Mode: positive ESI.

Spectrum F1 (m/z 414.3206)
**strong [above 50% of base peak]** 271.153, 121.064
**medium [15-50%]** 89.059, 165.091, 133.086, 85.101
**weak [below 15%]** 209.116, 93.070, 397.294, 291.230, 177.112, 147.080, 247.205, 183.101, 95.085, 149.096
Likely formula C23H40O5 ([M+NH4]+, ion C23H44NO5+). (p = 1.00). RT 10.7 min.
Assigned peaks: m/z 397.294 C23H41O5+ (NH3 lost); m/z 271.153 C14H23O5+; m/z 209.116 C12H17O3+; m/z 183.101 C10H15O3+; m/z 165.091 C10H13O2+; m/z 147.080 C10H11O+; m/z 121.064 C8H9O+; m/z 93.070 C7H9+; m/z 85.101 C6H13+
Ranked candidates for C23H40O5 [M+NH4]+: CCCCCCC(C)(C)c1ccc(OCCOCCOCCOCCO)cc1: 0.30; something else: 0.70

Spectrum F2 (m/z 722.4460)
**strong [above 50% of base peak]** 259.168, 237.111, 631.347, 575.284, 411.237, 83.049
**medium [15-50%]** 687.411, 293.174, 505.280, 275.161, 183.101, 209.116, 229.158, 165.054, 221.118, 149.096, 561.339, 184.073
Ion formula probably C39H64NO11+. A better scan would help confirm this. (p = 0.71). RT 10.8 min.
Assigned peaks: m/z 561.339 C32H49O8+; m/z 505.280 C28H41O8+; m/z 411.237 C22H35O7+; m/z 293.174 C17H25O4+; m/z 259.168 C17H23O2+; m/z 237.111 C13H17O4+; m/z 229.158 C16H21O+; m/z 209.116 C12H17O3+; m/z 184.073 C9H12O4+•; m/z 183.101 C10H15O3+; m/z 165.054 C9H9O3+; m/z 149.096 C10H13O+; m/z 83.049 C5H7O+

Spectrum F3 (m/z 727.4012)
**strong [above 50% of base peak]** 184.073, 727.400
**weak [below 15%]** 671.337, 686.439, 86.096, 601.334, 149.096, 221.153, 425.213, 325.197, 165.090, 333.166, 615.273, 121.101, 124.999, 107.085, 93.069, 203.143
Neutral losses: C4H8 to 671.337. By mass alone: 149.096 C10H13O+, 86.096 C5H12N+. RT 10.8 min.

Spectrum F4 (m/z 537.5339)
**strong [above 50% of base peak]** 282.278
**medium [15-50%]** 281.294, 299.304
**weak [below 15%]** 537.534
[M+H]+ of C34H68N2O2; probably N-[2-(hexadecanoylamino)ethyl]hexadecanamide, CCCCCCCCCCCCCCCC(=O)NCCNC(=O)CCCCCCCCCCCCCCC or a near isomer. Likely class: Fatty Acyls. (p = 0.73). RT 10.8 min.
Assigned peaks: m/z 537.534 precursor; m/z 299.304 C18H39N2O+; m/z 282.278 C18H36NO+; m/z 281.294 C18H37N2+
Ranked candidates for C34H68N2O2 [M+H]+: N-[2-(hexadecanoylamino)ethyl]hexadecanamide, CCCCCCCCCCCCCCCC(=O)NCCNC(=O)CCCCCCCCCCCCCCC: 0.73; 2-hexyl-N-[2-(2-hexyldecanoylamino)ethyl]decanamide, CCCCCCCCC(CCCCCC)C(=O)NCCNC(=O)C(CCCCCC)CCCCCCCC: 0.04; something else: 0.23

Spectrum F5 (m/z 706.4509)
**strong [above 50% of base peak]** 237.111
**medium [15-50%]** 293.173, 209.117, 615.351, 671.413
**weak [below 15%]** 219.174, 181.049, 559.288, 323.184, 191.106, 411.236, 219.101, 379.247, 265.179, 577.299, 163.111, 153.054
Ion formula probably C39H64NO10+. (p = 0.61). RT 10.8 min.
Assigned peaks: m/z 671.413 C39H59O9+ (H2O + NH3 lost); m/z 411.236 C22H35O7+; m/z 323.184 C18H27O5+; m/z 293.173 C17H25O4+; m/z 237.111 C13H17O4+; m/z 219.174 C15H23O+; m/z 209.117 C12H17O3+; m/z 191.106 C12H15O2+; m/z 181.049 C9H9O4+

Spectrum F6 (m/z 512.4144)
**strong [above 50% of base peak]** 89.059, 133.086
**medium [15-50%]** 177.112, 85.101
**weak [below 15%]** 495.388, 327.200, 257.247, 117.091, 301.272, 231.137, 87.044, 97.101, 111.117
[M+NH4]+ of C26H54O8; probably Dodecylheptaglycol, CCCCCCCCCCCCOCCOCCOCCOCCOCCOCCOCCO or a near isomer. Likely class: Organooxygen compounds. (p = 0.70). RT 10.8 min.
Assigned peaks: m/z 495.388 C26H55O8+ (NH3 lost); m/z 327.200 C14H31O8+; m/z 257.247 C16H33O2+; m/z 231.137 C15H19O2+; m/z 177.112 C8H17O4+; m/z 117.091 C6H13O2+; m/z 89.059 C4H9O2+; m/z 87.044 C4H7O2+; m/z 85.101 C6H13+
Ranked candidates for C26H54O8 [M+NH4]+: Dodecylheptaglycol, CCCCCCCCCCCCOCCOCCOCCOCCOCCOCCOCCO: 0.70; something else: 0.30

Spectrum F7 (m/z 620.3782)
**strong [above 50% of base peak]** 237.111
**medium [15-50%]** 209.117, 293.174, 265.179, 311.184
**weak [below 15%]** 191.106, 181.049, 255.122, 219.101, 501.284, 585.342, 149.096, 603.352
Ion formula probably C34H54NO9+. (p = 0.55). RT 10.9 min.
Assigned peaks: m/z 585.342 C34H49O8+ (H2O + NH3 lost); m/z 501.284 C29H41O7+; m/z 311.184 C17H27O5+; m/z 293.174 C17H25O4+; m/z 265.179 C16H25O3+; m/z 255.122 C13H19O5+; m/z 237.111 C13H17O4+; m/z 219.101 C13H15O3+; m/z 209.117 C12H17O3+; m/z 191.106 C12H15O2+; m/z 181.049 C9H9O4+

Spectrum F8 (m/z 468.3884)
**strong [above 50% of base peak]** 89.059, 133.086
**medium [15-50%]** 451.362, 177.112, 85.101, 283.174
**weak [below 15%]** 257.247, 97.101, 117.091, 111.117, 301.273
Likely formula C24H50O7 ([M+NH4]+, ion C24H54NO7+). Likely class: Organooxygen compounds. (p = 0.81). RT 10.9 min.
Assigned peaks: m/z 451.362 C24H51O7+ (NH3 lost); m/z 283.174 C12H27O7+; m/z 257.247 C16H33O2+; m/z 117.091 C6H13O2+; m/z 97.101 C7H13+; m/z 85.101 C6H13+
Ranked candidates for C24H50O7 [M+NH4]+: Hexaethylene glycol monododecyl ether, CCCCCCCCCCCCOCCOCCOCCOCCOCCOCCO: 0.38; CCCCCCCCCCC(C)OCCOCCOCCOCCOCCOCCO (in silico): 0.05; something else: 0.57

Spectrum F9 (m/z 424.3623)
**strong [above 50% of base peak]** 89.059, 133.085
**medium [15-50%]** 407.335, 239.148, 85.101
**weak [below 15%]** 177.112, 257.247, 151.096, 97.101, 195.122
[M+NH4]+ of C22H46O6; probably Laureth-5, CCCCCCCCCCCCOCCOCCOCCOCCOCCO or a near isomer. Likely class: Organooxygen compounds. (p = 0.82). RT 10.9 min.
Assigned peaks: m/z 407.335 C22H47O6+ (NH3 lost); m/z 239.148 C10H23O6+; m/z 151.096 C6H15O4+; m/z 85.101 C6H13+
Ranked candidates for C22H46O6 [M+NH4]+: Laureth-5, CCCCCCCCCCCCOCCOCCOCCOCCOCCO: 0.82; something else: 0.18

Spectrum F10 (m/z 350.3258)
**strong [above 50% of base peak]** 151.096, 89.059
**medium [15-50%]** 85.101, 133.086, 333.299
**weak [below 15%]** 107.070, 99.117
[M+NH4]+ of C19H40O4; a weak lead is 2-[2-(2-tridecoxyethoxy)ethoxy]ethanol, CCCCCCCCCCCCCOCCOCCOCCO or something close to it. Likely class: Organooxygen compounds. (p = 0.57). RT 10.9 min.
Assigned peaks: m/z 333.299 C19H41O4+ (NH3 lost); m/z 151.096 C6H15O4+; m/z 107.070 C4H11O3+; m/z 85.101 C6H13+
Ranked candidates for C19H40O4 [M+NH4]+: 2-[2-(2-tridecoxyethoxy)ethoxy]ethanol, CCCCCCCCCCCCCOCCOCCOCCO: 0.57; something else: 0.43

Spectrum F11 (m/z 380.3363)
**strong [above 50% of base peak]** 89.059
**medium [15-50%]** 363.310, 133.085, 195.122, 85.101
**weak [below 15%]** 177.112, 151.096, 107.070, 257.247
[M+NH4]+ of C20H42O5; probably 3,6,9,12-Tetraoxatetracosan-1-ol, CCCCCCCCCCCCOCCOCCOCCOCCO or a near isomer. Likely class: Organooxygen compounds. (p = 0.83). RT 10.9 min.
Assigned peaks: m/z 363.310 C20H43O5+ (NH3 lost); m/z 195.122 C8H19O5+; m/z 151.096 C6H15O4+; m/z 107.070 C4H11O3+; m/z 85.101 C6H13+
Ranked candidates for C20H42O5 [M+NH4]+: 3,6,9,12-Tetraoxatetracosan-1-ol, CCCCCCCCCCCCOCCOCCOCCOCCO: 0.83; 2-[2-[2-[2-(3-methylundecoxy)ethoxy]ethoxy]ethoxy]ethanol, CCCCCCCCC(C)CCOCCOCCOCCOCCO: 0.06; something else: 0.11

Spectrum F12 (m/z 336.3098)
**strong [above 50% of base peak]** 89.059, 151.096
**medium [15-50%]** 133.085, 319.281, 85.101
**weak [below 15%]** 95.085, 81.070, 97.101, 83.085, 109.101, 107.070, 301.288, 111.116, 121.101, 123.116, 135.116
[M+NH4]+ of C18H38O4; probably Triethylene Glycol Monododecyl Ether, CCCCCCCCCCCCOCCOCCOCCO or a near isomer. Likely class: Organooxygen compounds. (p = 0.70). RT 10.9 min.
Assigned peaks: m/z 151.096 C6H15O4+; m/z 109.101 C8H13+; m/z 107.070 C4H11O3+; m/z 97.101 C7H13+; m/z 95.085 C7H11+; m/z 85.101 C6H13+; m/z 83.085 C6H11+; m/z 81.070 C6H9+
Ranked candidates for C18H38O4 [M+NH4]+: Triethylene Glycol Monododecyl Ether, CCCCCCCCCCCCOCCOCCOCCO: 0.70; 2-[2-[2-(10-methylundecoxy)ethoxy]ethoxy]ethanol, CC(C)CCCCCCCCCOCCOCCOCCO: 0.06; 2-[2-[2-(3-methylundecoxy)ethoxy]ethoxy]ethanol, CCCCCCCCC(C)CCOCCOCCOCCO: 0.05; 2-[2-[2-(9-methylundecoxy)ethoxy]ethoxy]ethanol, CCC(C)CCCCCCCCOCCOCCOCCO: 0.04; 2-[2-[2-(5-methylundecoxy)ethoxy]ethoxy]ethanol, CCCCCCC(C)CCCCOCCOCCOCCO: 0.03; something else: 0.12

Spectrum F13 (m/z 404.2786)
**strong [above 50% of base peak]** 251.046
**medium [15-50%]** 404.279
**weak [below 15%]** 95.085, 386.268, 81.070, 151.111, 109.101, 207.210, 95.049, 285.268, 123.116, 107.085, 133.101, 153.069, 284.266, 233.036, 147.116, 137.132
Ion formula C24H38NO4+; adduct and structure open. A better scan would help confirm this. Much of the strong signal is not assigned to this ion. RT 10.9 min.

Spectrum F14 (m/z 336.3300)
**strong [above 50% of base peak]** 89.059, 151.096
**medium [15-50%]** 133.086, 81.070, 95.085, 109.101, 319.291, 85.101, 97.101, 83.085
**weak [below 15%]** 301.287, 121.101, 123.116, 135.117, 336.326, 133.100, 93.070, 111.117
By mass alone: 135.117 C10H15+, 123.116 C9H15+, 111.117 C8H15+, 109.101 C8H13+, 97.101 C7H13+, 95.085 C7H11+, 93.070 C7H9+, 89.059 C4H9O2+, 85.101 C6H13+, 83.085 C6H11+, 81.070 C6H9+. Possible markers: 89.059 (polyethylene glycol unit). RT 10.9 min.

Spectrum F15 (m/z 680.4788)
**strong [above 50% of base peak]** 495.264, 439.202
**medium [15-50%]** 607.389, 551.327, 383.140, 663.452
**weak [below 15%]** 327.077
[M+NH4]+ of C42H63O4P; best candidate, uncertain: Tris(2,4-di-tert-butylphenyl)phosphate, CC(C)(C)c1ccc(OP(=O)(Oc2ccc(C(C)(C)C)cc2C(C)(C)C)Oc2ccc(C(C)(C)C)cc2C(C)(C)C)c(C(C)(C)C)c1. Likely class: Organic phosphoric acids and derivatives. (p = 0.53). RT 10.9 min.
Assigned peaks: m/z 663.452 C42H64O4P+ (NH3 lost); m/z 607.389 C38H56O4P+ (C4H11N lost); m/z 551.327 C34H48O4P+; m/z 495.264 C30H40O4P+; m/z 439.202 C26H32O4P+; m/z 383.140 C22H24O4P+; m/z 327.077 C18H16O4P+
Ranked candidates for C42H63O4P [M+NH4]+: Tris(2,4-di-tert-butylphenyl)phosphate, CC(C)(C)c1ccc(OP(=O)(Oc2ccc(C(C)(C)C)cc2C(C)(C)C)Oc2ccc(C(C)(C)C)cc2C(C)(C)C)c(C(C)(C)C)c1: 0.53; something else: 0.47

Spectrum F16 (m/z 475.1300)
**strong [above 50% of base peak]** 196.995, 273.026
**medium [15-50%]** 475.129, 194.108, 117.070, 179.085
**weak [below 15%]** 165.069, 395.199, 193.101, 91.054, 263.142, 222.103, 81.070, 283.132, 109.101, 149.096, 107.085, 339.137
By mass alone: 149.096 C10H13O+, 117.070 C9H9+, 109.101 C8H13+, 107.085 C8H11+, 91.054 C7H7+, 81.070 C6H9+. RT 10.9 min.

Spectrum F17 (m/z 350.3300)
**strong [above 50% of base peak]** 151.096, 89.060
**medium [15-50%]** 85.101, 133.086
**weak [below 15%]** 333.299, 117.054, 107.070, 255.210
By mass alone: 117.054 C5H9O3+, 107.070 C4H11O3+, 89.060 C4H9O2+, 85.101 C6H13+. Possible markers: 89.060 (polyethylene glycol unit). RT 11.0 min.

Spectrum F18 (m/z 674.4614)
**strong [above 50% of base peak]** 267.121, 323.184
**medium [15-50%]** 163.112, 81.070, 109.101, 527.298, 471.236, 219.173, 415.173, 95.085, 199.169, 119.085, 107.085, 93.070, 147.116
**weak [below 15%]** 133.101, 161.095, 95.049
[M+NH4]+ of C39H60O8; a weak lead is CC(C)(C)c1cc(CCC(=O)OCC(CO)(CO)COC(=O)CCc2cc(C(C)(C)C)c(O)c(C(C)(C)C)c2)cc(C(C)(C)C)c1O or something close to it. (p = 0.51). RT 11.0 min.
Assigned peaks: m/z 323.184 C18H27O5+; m/z 267.121 C14H19O5+; m/z 219.173 C15H23O+; m/z 199.169 C12H23O2+; m/z 163.112 C11H15O+; m/z 161.095 C11H13O+; m/z 147.116 C11H15+; m/z 119.085 C9H11+; m/z 109.101 C8H13+; m/z 107.085 C8H11+; m/z 95.085 C7H11+; m/z 95.049 C6H7O+; m/z 93.070 C7H9+; m/z 81.070 C6H9+
Ranked candidates for C39H60O8 [M+NH4]+: CC(C)(C)c1cc(CCC(=O)OCC(CO)(CO)COC(=O)CCc2cc(C(C)(C)C)c(O)c(C(C)(C)C)c2)cc(C(C)(C)C)c1O: 0.36; something else: 0.64

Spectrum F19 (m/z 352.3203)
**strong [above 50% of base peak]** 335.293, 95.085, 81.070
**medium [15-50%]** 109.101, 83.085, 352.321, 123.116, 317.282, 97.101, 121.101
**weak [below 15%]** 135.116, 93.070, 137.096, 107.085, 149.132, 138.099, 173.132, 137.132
Likely formula C22H38O2 ([M+NH4]+, ion C22H42NO2+). (p = 0.76). RT 11.0 min.
Assigned peaks: m/z 352.321 precursor; m/z 335.293 C22H39O2+ (NH3 lost); m/z 317.282 C22H37O+ (H2O + NH3 lost); m/z 173.132 C13H17+; m/z 149.132 C11H17+; m/z 137.132 C10H17+; m/z 137.096 C9H13O+; m/z 135.116 C10H15+; m/z 123.116 C9H15+; m/z 109.101 C8H13+; m/z 107.085 C8H11+; m/z 97.101 C7H13+; m/z 95.085 C7H11+; m/z 93.070 C7H9+; m/z 83.085 C6H11+; m/z 81.070 C6H9+

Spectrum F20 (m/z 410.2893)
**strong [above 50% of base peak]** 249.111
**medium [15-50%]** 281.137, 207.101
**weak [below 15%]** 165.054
Formula candidates: C23H40NO5+, score 0.16. RT 11.0 min.

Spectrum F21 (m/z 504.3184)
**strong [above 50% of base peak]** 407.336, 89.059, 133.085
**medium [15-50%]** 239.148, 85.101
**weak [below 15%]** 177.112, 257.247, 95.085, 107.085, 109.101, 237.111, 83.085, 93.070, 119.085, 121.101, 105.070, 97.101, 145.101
[M+NH4]+ of C22H46O9S; probably C12-alkyl-5-ethoxy-sulfate, CCCCCCCCCCCCOCCOCCOCCOCCOCCOS(=O)(=O)O or a near isomer. Likely class: Organic sulfuric acids and derivatives. (p = 0.72). RT 11.0 min.
Assigned peaks: m/z 407.336 C22H47O6+ (H3NO3S lost); m/z 257.247 C16H33O2+; m/z 239.148 C10H23O6+; m/z 237.111 C13H17O4+; m/z 177.112 C8H17O4+; m/z 119.085 C9H11+; m/z 109.101 C8H13+; m/z 107.085 C8H11+; m/z 105.070 C8H9+; m/z 97.101 C7H13+; m/z 95.085 C7H11+; m/z 93.070 C7H9+; m/z 89.059 C4H9O2+; m/z 85.101 C6H13+; m/z 83.085 C6H11+
Ranked candidates for C22H46O9S [M+NH4]+: C12-alkyl-5-ethoxy-sulfate, CCCCCCCCCCCCOCCOCCOCCOCCOCCOS(=O)(=O)O: 0.72; something else: 0.28

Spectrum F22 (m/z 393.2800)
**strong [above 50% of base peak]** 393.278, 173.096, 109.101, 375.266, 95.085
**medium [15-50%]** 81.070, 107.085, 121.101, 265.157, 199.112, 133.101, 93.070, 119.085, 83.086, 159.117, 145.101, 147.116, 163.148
Ion formula probably C27H37O2+. (p = 0.77). RT 11.0 min.
Assigned peaks: m/z 393.278 precursor; m/z 375.266 C27H35O+ (H2O lost); m/z 265.157 C19H21O+; m/z 199.112 C14H15O+; m/z 173.096 C12H13O+; m/z 163.148 C12H19+; m/z 159.117 C12H15+; m/z 147.116 C11H15+; m/z 119.085 C9H11+; m/z 109.101 C8H13+; m/z 107.085 C8H11+; m/z 95.085 C7H11+; m/z 93.070 C7H9+; m/z 83.086 C6H11+; m/z 81.070 C6H9+

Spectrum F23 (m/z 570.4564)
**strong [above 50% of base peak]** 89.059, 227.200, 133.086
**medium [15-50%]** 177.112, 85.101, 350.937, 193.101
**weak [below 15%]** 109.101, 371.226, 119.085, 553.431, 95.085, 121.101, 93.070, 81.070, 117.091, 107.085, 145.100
Likely formula C29H60O9 ([M+NH4]+, ion C29H64NO9+). Likely class: Organooxygen compounds. A better scan would help confirm this. (p = 0.89). RT 11.1 min.
Assigned peaks: m/z 553.431 C29H61O9+ (NH3 lost); m/z 371.226 C16H35O9+; m/z 227.200 C14H27O2+; m/z 193.101 C15H13+; m/z 177.112 C8H17O4+; m/z 119.085 C9H11+; m/z 117.091 C6H13O2+; m/z 109.101 C8H13+; m/z 107.085 C8H11+; m/z 95.085 C7H11+; m/z 93.070 C7H9+; m/z 89.059 C4H9O2+; m/z 85.101 C6H13+; m/z 81.070 C6H9+
Ranked candidates for C29H60O9 [M+NH4]+: CCCCCCCCCCCCCOCCOCCOCCOCCOCCOCCOCCOCCO: 0.19; CCCCCCCCCCCCOCCOCCOCCOCCOCCOCCOCCOCCOC: 0.03; CC(C)CCCCCCCCCCOCCOCCOCCOCCOCCOCCOCCOCCO: 0.03; something else: 0.75

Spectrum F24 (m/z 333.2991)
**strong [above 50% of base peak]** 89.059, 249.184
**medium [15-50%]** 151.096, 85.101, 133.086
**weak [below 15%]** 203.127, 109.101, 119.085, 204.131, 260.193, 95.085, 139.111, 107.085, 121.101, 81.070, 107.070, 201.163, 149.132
[M+H]+ of C19H40O4; a weak lead is 2-[2-(2-tridecoxyethoxy)ethoxy]ethanol, CCCCCCCCCCCCCOCCOCCOCCO or something close to it. Likely class: Organooxygen compounds. (p = 0.51). RT 11.1 min.
Assigned peaks: m/z 151.096 C6H15O4+; m/z 149.132 C11H17+; m/z 139.111 C9H15O+; m/z 119.085 C9H11+; m/z 109.101 C8H13+; m/z 107.085 C8H11+; m/z 107.070 C4H11O3+; m/z 95.085 C7H11+; m/z 85.101 C6H13+; m/z 81.070 C6H9+
Ranked candidates for C19H40O4 [M+H]+: 2-[2-(2-tridecoxyethoxy)ethoxy]ethanol, CCCCCCCCCCCCCOCCOCCOCCO: 0.27; something else: 0.73

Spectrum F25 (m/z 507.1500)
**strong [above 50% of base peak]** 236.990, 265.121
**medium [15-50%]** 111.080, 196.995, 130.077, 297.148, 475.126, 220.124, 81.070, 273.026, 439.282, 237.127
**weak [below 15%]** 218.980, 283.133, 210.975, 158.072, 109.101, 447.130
Reads as calcium adduct ion (CaC15H35N2O12S+). (p = 0.63). RT 11.1 min.
